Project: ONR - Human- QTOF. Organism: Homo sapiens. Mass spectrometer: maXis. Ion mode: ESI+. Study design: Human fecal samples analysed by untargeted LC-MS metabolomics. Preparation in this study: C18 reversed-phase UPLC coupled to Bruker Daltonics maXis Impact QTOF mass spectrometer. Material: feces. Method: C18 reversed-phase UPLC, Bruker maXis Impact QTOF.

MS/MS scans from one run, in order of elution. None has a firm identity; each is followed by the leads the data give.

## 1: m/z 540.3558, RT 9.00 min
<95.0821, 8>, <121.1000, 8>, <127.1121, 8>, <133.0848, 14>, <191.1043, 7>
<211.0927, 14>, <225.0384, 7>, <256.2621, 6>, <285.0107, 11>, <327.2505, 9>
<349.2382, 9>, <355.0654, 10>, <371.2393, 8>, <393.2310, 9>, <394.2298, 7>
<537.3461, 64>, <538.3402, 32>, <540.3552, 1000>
By mass alone: 121.1000 C9H13+.

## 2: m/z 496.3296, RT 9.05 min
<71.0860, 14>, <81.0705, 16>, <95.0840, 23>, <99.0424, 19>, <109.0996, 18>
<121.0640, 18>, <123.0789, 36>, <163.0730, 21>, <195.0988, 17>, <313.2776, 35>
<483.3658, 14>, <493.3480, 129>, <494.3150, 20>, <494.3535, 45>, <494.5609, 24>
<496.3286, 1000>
By mass alone: 121.0640 C8H9O+, 109.0996 C8H13+, 95.0840 C7H11+.

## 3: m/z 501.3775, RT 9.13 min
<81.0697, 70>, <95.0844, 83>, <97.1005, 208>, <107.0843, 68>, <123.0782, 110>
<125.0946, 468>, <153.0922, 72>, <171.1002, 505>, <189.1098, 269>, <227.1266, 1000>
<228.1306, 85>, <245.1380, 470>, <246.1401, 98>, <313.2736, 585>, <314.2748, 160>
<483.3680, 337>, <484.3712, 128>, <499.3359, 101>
Best ion formula, uncertain: C28H53O7+.
Fragment ions: 81.0697 C6H9+ | 95.0844 C7H11+ | 97.1005 C7H13+ | 107.0843 C8H11+ | 125.0946 C8H13O+ | 171.1002 C9H15O3+ | 189.1098 C9H17O4+ | 227.1266 C12H19O4+

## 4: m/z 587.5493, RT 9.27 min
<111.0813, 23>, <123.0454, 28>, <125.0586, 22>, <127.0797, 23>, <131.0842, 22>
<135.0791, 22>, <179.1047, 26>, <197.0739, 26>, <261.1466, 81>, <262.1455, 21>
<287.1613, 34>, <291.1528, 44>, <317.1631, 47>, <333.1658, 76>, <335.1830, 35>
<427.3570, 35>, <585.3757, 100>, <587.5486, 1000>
By mass alone: 131.0842 C10H11+.

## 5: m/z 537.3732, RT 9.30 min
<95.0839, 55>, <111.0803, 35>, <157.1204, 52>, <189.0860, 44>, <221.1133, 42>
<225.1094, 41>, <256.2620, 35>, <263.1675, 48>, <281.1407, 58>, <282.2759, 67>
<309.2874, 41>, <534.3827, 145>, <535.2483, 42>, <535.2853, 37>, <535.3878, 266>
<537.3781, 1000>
By mass alone: 111.0803 C7H11O+, 95.0839 C7H11+.

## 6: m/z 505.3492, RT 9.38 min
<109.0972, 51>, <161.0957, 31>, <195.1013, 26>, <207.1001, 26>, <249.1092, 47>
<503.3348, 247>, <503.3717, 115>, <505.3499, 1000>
Best ion formula, uncertain: C30H49O6+. This scan alone may not settle the call.

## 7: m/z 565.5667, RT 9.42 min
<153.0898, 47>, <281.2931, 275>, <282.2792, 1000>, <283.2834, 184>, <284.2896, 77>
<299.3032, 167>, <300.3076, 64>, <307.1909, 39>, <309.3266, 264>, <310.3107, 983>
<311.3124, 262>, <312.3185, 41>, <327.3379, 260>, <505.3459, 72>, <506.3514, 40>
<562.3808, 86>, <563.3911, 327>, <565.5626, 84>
Best ion formula, uncertain: C36H73N2O2+. This scan alone may not settle the call.

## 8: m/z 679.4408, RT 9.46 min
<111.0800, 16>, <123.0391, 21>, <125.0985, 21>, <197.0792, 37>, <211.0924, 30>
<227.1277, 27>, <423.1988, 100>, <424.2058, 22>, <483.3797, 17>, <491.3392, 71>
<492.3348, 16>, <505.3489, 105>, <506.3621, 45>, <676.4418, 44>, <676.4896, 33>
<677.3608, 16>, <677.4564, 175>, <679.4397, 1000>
By mass alone: 111.0800 C7H11O+.

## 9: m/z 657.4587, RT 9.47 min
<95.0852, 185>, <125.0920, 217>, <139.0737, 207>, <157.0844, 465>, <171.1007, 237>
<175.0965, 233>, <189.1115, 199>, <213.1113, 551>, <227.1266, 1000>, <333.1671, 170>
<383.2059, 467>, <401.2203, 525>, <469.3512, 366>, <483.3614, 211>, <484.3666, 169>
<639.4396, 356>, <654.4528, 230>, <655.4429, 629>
Best ion formula, uncertain: C36H65O10+.
Fragment ions: 95.0852 C7H11+ | 139.0737 C8H11O2+ | 157.0844 C8H13O3+ | 171.1007 C9H15O3+ | 189.1115 C9H17O4+ | 213.1113 C11H17O4+ | 227.1266 C12H19O4+ | 333.1671 C19H25O5+ | 483.3614 C28H51O6+ | 639.4396 C36H63O9+ (H2O lost)

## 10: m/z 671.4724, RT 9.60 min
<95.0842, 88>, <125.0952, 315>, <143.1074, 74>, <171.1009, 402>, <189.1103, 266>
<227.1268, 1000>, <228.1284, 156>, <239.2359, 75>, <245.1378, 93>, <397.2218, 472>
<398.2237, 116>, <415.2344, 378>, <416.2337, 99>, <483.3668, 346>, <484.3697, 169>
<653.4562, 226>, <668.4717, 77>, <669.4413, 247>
Best ion formula, uncertain: C37H67O10+.
Fragment ions: 95.0842 C7H11+ | 125.0952 C8H13O+ | 171.1009 C9H15O3+ | 189.1103 C9H17O4+ | 227.1268 C12H19O4+ | 239.2359 C16H31O+ | 653.4562 C37H65O9+ (H2O lost)

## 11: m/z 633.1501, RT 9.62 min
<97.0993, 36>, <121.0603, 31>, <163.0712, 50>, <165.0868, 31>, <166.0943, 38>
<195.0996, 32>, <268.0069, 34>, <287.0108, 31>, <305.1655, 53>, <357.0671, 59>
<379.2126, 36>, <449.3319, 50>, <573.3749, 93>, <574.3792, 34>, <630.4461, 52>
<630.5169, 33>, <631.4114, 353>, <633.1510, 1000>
Likely siloxane background ion. This scan alone may not settle the call.

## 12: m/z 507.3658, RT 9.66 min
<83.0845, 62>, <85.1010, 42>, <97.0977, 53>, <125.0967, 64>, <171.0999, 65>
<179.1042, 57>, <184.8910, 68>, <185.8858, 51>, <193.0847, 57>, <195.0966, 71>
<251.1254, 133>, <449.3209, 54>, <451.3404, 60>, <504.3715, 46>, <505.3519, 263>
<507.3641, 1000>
By mass alone: 85.1010 C6H13+, 83.0845 C6H11+.

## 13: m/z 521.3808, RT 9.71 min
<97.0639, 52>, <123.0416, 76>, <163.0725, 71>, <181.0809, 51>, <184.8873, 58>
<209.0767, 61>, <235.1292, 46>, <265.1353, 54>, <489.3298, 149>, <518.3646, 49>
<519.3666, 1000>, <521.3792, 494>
Best ion formula, uncertain: C29H54NaO6+. This scan alone may not settle the call.

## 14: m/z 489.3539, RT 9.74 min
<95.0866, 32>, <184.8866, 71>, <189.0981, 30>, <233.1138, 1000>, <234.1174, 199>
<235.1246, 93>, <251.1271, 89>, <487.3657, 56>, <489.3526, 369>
Ion C28H50NaO5+, likely [M+Na]+ of C28H50O5; structure open. This scan alone may not settle the call.

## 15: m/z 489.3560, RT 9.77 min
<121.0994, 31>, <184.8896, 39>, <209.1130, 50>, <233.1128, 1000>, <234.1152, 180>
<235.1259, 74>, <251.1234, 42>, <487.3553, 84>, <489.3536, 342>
Ion C28H50NaO5+, likely [M+Na]+ of C28H50O5; structure open.
Fragment ions: 209.1130 C10H18NaO3+ | 233.1128 C12H18NaO3+ | 251.1234 C12H20NaO4+ | 489.3536 precursor

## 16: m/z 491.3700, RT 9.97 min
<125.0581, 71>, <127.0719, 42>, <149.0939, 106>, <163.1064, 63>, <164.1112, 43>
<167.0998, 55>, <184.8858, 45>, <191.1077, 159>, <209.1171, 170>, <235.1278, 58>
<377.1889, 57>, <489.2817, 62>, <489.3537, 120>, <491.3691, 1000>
Best ion formula, uncertain: C30H51O5+. This scan alone may not settle the call.

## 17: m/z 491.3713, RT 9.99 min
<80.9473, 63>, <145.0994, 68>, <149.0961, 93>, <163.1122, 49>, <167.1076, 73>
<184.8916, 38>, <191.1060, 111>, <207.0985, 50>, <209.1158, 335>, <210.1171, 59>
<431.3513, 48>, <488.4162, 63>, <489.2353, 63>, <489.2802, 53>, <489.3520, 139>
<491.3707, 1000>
Best ion formula, uncertain: C30H51O5+.

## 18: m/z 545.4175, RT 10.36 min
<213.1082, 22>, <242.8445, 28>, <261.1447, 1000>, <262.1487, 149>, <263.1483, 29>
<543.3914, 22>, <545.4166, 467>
Ion C32H58NaO5+, likely [M+Na]+ of C32H58O5; structure open.
Ranked candidates for C32H58O5 [M+Na]+: CCCCCCCCCCCCCCCCCC(=O)OC1CCC(C)C23OC(C)C(CC(O)C12C)C3O (in silico), p=0.04 | CCCCCCCCCCCCCCCCCC(=O)OC1CCC(O)C2CC(=O)OC(C)CCCCC12 (in silico), p=0.03 | CCCCCCCCCCCCCCCCCOC1OC2OC3(C)CCC4C(C)CCC(C1C)C24OO3 (in silico), p=0.03 | not listed, p=0.90

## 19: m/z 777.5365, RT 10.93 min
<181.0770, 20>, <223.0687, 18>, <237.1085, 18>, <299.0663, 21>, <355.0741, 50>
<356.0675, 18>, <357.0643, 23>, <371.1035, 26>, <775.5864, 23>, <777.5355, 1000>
Best ion formula, uncertain: C40H78N2O10P+.

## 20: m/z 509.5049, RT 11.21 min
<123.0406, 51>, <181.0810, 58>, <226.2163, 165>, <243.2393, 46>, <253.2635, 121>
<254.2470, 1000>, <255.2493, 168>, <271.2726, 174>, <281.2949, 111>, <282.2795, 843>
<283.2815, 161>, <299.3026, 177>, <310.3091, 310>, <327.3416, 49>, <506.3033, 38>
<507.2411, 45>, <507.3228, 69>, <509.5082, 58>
Composition C32H65N2O2+; not identified further. This scan alone may not settle the call.

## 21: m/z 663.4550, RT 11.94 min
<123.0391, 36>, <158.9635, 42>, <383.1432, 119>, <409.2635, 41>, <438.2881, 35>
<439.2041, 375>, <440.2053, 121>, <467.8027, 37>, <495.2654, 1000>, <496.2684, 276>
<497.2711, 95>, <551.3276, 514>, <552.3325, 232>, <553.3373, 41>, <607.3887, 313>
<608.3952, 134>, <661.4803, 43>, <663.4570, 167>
Likely Tris(2,4-di-tert-butylphenyl)phosphate, CC(C)(C)c1ccc(OP(=O)(Oc2ccc(C(C)(C)C)cc2C(C)(C)C)Oc2ccc(C(C)(C)C)cc2C(C)(C)C)c(C(C)(C)C)c1 (C42H63O4P, [M+H]+).

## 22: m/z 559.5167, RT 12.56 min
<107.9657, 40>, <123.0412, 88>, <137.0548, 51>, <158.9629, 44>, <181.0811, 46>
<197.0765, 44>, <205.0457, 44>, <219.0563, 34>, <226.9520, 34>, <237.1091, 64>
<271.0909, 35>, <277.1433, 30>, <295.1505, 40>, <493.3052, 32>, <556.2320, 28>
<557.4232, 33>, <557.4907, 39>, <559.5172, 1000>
Likely inorganic or metal-containing ion. This scan alone may not settle the call.

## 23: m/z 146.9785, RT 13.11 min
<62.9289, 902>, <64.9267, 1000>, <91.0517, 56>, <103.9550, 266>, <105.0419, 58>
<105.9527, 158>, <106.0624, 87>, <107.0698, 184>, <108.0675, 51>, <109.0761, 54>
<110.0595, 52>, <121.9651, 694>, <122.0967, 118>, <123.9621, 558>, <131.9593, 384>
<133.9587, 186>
Likely inorganic or metal-containing ion.

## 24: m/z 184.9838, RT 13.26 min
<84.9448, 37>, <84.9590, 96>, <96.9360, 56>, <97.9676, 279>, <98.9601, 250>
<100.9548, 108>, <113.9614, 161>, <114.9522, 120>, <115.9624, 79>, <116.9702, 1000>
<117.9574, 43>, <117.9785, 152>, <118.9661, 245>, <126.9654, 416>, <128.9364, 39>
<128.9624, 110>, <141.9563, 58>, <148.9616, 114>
Likely inorganic or metal-containing ion.

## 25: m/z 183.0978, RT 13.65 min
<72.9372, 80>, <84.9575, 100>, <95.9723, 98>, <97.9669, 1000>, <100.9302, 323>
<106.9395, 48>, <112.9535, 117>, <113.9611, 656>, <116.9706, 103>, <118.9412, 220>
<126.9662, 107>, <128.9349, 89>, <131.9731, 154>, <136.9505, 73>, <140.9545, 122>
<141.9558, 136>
Likely inorganic or metal-containing ion.
